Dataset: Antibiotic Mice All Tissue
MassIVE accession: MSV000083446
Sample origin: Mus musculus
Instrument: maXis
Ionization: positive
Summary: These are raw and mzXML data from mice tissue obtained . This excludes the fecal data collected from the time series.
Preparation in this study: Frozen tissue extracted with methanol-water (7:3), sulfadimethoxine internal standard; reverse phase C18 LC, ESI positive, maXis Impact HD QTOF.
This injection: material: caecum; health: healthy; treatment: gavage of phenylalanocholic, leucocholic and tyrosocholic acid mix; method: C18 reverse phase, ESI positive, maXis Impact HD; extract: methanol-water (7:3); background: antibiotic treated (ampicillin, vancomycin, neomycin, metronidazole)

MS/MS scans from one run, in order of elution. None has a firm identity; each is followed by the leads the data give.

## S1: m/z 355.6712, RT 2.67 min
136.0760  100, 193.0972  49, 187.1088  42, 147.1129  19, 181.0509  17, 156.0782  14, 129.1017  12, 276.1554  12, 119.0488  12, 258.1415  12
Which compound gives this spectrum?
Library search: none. No confident formula. Fragments with one fitting formula: 136.0760 C8H10NO+. Often a marker: 136.0760 (tyrosine immonium); isomers are possible.

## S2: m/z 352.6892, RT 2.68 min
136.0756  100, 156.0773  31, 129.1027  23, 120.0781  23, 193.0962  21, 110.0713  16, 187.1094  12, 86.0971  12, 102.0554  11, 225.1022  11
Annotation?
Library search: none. No confident formula. Fragments with one fitting formula: 136.0756 C8H10NO+, 129.1027 C6H13N2O+, 102.0554 C4H8NO2+. Often a marker: 136.0756 (tyrosine immonium); isomers are possible.

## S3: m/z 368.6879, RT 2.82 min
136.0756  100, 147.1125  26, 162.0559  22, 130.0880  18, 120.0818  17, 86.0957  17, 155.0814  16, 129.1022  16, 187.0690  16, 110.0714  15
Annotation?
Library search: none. No confident formula. Fragments with one fitting formula: 155.0814 C7H11N2O2+, 147.1125 C6H15N2O2+, 136.0756 C8H10NO+, 129.1022 C6H13N2O+, 86.0957 C5H12N+. Often a marker: 136.0756 (tyrosine immonium), 86.0957 (leucine or isoleucine immonium); isomers are possible.
